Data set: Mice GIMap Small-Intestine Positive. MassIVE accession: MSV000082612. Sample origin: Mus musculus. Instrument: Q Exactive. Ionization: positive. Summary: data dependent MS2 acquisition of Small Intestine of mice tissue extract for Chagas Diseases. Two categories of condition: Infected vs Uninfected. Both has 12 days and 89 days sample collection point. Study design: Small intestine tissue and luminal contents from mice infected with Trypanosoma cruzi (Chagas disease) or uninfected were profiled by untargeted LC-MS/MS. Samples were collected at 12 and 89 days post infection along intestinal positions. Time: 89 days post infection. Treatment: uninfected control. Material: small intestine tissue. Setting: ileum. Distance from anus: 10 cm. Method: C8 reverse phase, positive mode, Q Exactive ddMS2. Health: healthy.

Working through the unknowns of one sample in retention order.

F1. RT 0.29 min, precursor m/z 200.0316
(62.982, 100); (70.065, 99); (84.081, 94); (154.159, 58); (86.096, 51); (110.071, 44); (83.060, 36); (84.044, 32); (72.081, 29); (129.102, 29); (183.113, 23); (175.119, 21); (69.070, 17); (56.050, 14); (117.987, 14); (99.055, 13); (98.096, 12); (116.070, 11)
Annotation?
By mass alone: 116.070 C5H10NO2+, 83.060 C4H7N2+, 56.050 C3H6N+. No confident formula. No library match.

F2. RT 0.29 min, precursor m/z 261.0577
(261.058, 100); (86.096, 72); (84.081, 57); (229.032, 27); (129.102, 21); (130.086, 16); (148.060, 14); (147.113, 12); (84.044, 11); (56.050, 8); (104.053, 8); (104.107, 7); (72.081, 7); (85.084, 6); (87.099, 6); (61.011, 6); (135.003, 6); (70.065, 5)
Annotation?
Precursor loses CH4O to 229.032. By mass alone: 84.044 C4H6NO+, 70.065 C4H8N+, 56.050 C3H6N+. No confident formula. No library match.

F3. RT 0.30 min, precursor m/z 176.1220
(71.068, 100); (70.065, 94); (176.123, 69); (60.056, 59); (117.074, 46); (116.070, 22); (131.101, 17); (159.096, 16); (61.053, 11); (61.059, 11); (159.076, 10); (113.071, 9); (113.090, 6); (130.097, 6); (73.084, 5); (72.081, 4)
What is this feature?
The ion is C6H15N4O2+. The selected precursor is its M+1 isotope peak.

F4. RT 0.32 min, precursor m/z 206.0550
(146.982, 100) [C2H5NaO4P+]; (206.055, 37) [C5H14NNaO4P+ precursor]; (86.096, 36) [C5H12N+]; (60.081, 14) [C3H10N+ protonated trimethylamine]; (72.081, 11) [C4H10N+]; (100.021, 9); (85.028, 9); (84.081, 7) [C5H10N+]; (101.025, 7); (70.065, 7) [C4H8N+]; (147.030, 6); (87.032, 6); (61.084, 6); (174.013, 5); (73.084, 5); (110.071, 5); (146.027, 4); (121.065, 4)
Which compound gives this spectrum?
Likely Phosphocholine, C[N+](C)(C)CCOP(=O)([O-])O (C5H14NO4P, [M+Na]+).
Candidates for C5H14NO4P [M+Na]+, with the chance of each: 71% Phosphocholine, C[N+](C)(C)CCOP(=O)([O-])O; 29% something else

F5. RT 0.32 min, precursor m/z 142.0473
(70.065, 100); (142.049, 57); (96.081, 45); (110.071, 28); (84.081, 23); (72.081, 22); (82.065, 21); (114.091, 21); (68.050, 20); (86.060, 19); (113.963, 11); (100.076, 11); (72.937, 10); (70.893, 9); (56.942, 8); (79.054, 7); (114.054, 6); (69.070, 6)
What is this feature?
Tentative composition C4H9NNaO3+.

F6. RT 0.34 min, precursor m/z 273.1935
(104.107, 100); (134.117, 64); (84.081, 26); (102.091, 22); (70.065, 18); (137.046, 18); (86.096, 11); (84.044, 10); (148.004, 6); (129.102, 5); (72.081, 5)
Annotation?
By mass alone: 134.117 C6H16NO2+, 129.102 C6H13N2O+, 104.107 C5H14NO+, 102.091 C5H12NO+, 86.096 C5H12N+, 84.081 C5H10N+, 84.044 C4H6NO+, 72.081 C4H10N+, 70.065 C4H8N+. Possible markers: 104.107 (choline), 84.081 (lysine or pipecolate immonium), 70.065 (proline immonium). No confident formula. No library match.

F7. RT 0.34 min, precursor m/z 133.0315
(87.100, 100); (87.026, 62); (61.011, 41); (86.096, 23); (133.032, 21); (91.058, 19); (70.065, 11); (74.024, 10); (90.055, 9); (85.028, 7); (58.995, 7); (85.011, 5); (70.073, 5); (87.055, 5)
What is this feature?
Precursor loses CH2O2 to 87.026. By mass alone: 85.028 C4H5O2+. No confident formula. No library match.

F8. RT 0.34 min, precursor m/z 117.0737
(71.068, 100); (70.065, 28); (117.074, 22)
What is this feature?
The ion is C5H10NO2+. The selected precursor is its M+1 isotope peak.

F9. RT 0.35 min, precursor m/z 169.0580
(70.065, 100) [C4H8N+]; (151.048, 96) [C5H8N2NaO2+]; (152.070, 74); (152.032, 37) [C5H7NNaO3+]; (134.060, 28); (169.061, 26); (84.044, 17) [C4H6NO+]; (72.044, 16) [C3H6NO+]; (100.075, 16) [C5H10NO+]; (141.102, 15); (151.086, 14); (81.070, 13); (98.060, 12) [C5H8NO+]; (141.041, 11); (99.055, 11) [C4H7N2O+]; (98.096, 10); (125.019, 10); (141.064, 9) [C4H10N2NaO2+]
Which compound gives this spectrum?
[M+Na]+ of C5H10N2O3; best candidate, uncertain: Glutamine, NC(=O)CCC(N)C(=O)O. Class: Carboxylic acids and derivatives.
Candidates for C5H10N2O3 [M+Na]+, with the chance of each: 52% Glutamine, NC(=O)CCC(N)C(=O)O; 5% Isoglutamine, NC(=O)C(N)CCC(=O)O; 43% something else

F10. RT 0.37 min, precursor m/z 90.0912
(72.081, 100) [C4H10N+]; (90.091, 44) [C4H12NO+ precursor]; (70.065, 8)
What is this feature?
Tentatively Dimethylethanolamine, CN(C)CCO or a related isomer (C4H11NO, [M+H]+). Class: Organonitrogen compounds.
Candidates for C4H11NO [M+H]+, with the chance of each: 45% Dimethylethanolamine, CN(C)CCO; 55% something else

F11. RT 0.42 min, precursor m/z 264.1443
(70.065, 100) [C4H8N+]; (84.081, 33) [C5H10N+]; (246.133, 30) [C11H20NO5+]; (200.128, 23) [C10H18NO3+]; (228.123, 17) [C11H18NO4+]; (110.071, 14); (86.096, 13) [C5H12N+]; (104.107, 12) [C5H14NO+]; (129.102, 11); (147.112, 8); (130.086, 8) [C6H12NO2+]; (213.087, 8); (185.092, 8); (182.117, 7) [C10H16NO2+]; (105.110, 7); (87.031, 7); (264.143, 6) [C11H22NO6+ precursor]; (84.044, 6) [C4H6NO+]
Annotation?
Likely formula C11H21NO6 ([M+H]+, ion C11H22NO6+). This scan alone may not settle the call.
Candidates for C11H21NO6 [M+H]+, with the chance of each: 14% CC(C)CC(NCC(=O)C(O)C(O)CO)C(=O)O; 4% CC(C)CC(NCC1(O)OCC(O)C1O)C(=O)O (in silico); 82% something else

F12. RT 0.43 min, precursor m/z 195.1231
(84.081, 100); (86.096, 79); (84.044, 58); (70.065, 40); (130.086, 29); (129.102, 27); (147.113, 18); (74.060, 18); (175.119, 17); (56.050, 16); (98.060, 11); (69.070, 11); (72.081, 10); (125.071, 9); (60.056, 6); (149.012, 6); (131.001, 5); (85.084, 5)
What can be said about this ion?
By mass alone: 147.113 C6H15N2O2+, 130.086 C6H12NO2+, 129.102 C6H13N2O+, 125.071 C6H9N2O+, 98.060 C5H8NO+, 86.096 C5H12N+, 84.081 C5H10N+, 84.044 C4H6NO+, 74.060 C3H8NO+, 72.081 C4H10N+, 70.065 C4H8N+, 56.050 C3H6N+. Possible markers: 86.096 (leucine or isoleucine immonium), 84.081 (lysine or pipecolate immonium), 84.044 (glutamate or glutamine fragment). Tentative formulas, best first: C9H15N4O+ 0.15. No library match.

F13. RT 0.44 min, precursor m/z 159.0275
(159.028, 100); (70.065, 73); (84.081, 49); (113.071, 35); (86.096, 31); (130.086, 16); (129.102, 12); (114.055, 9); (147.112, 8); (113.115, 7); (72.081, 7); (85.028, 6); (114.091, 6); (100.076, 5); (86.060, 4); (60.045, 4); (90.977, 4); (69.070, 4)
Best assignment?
Tentative composition C5H4N4NaO+. Possibly formed in the source. Much of the strong signal is not assigned to this ion.

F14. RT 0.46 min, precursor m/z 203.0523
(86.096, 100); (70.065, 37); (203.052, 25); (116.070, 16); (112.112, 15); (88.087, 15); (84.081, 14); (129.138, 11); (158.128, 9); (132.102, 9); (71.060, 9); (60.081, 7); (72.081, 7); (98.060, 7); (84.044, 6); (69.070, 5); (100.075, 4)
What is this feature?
By mass alone: 98.060 C5H8NO+, 84.044 C4H6NO+, 71.060 C3H7N2+. No confident formula. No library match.

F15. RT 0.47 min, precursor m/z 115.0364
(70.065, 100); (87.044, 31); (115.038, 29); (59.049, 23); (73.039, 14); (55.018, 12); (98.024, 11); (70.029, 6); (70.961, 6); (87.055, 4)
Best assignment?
By mass alone: 73.039 C2H5N2O+, 70.029 C3H4NO+, 59.049 C3H7O+. No confident formula. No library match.

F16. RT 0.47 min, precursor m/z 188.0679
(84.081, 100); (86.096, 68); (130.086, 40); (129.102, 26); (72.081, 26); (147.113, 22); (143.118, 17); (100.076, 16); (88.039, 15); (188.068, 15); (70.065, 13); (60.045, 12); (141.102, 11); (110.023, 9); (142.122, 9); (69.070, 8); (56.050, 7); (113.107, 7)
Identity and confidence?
Tentative composition C9H11NNaO2+. This ion alone may not settle the call.

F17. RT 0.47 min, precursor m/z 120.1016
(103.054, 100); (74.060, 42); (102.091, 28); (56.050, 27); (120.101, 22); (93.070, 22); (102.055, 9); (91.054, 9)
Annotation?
The ion is C5H14NO2+. This scan alone may not settle the call.

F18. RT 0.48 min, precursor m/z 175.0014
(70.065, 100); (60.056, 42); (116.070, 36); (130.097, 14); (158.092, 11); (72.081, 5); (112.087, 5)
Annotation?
No confident formula. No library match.

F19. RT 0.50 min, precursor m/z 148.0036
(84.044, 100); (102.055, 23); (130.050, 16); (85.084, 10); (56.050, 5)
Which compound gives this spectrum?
The ion is C2H7NNaO3S+. This ion alone may not settle the call. Much of the strong signal is not assigned to this ion.

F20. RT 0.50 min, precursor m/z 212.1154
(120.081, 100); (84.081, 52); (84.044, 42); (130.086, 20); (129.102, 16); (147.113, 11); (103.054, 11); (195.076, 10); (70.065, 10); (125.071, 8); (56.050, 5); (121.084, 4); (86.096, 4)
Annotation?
By mass alone: 147.113 C6H15N2O2+, 129.102 C6H13N2O+, 125.071 C6H9N2O+, 120.081 C8H10N+, 103.054 C8H7+, 84.081 C5H10N+, 70.065 C4H8N+, 56.050 C3H6N+. Possible markers: 120.081 (phenylalanine immonium), 84.081 (lysine or pipecolate immonium). No confident formula. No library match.

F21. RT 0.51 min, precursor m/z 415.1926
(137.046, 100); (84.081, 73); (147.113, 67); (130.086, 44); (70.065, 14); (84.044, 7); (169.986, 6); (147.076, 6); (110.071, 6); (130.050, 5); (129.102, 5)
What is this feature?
By mass alone: 147.113 C6H15N2O2+, 147.076 C5H11N2O3+, 137.046 C5H5N4O+, 130.086 C6H12NO2+, 130.050 C5H8NO3+, 129.102 C6H13N2O+, 110.071 C5H8N3+, 84.081 C5H10N+, 84.044 C4H6NO+, 70.065 C4H8N+. Possible markers: 84.081 (lysine or pipecolate immonium). Tentative formulas, best first: C16H27N6O7+ 0.43; C16H35N2O6S2+ 0.13. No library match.

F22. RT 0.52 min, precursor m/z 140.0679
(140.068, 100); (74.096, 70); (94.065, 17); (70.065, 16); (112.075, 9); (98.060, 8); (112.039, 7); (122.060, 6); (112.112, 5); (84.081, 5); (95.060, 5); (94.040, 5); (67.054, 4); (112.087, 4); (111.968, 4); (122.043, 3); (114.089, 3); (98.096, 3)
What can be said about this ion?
Tentative composition C5H11NNaO2+.

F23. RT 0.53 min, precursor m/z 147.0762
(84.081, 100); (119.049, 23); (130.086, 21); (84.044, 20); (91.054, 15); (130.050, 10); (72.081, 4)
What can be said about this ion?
The ion is C5H11N2O3+.

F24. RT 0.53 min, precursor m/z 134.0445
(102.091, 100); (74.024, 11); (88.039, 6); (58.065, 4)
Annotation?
The ion is C4H8NO4+. Much of the strong signal is not assigned to this ion.

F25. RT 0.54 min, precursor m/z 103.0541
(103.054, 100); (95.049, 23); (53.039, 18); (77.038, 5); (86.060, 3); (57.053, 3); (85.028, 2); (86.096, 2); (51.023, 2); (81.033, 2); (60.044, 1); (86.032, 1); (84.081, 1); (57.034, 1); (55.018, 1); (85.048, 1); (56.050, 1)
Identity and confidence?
The ion is C8H7+. This scan alone may not settle the call.
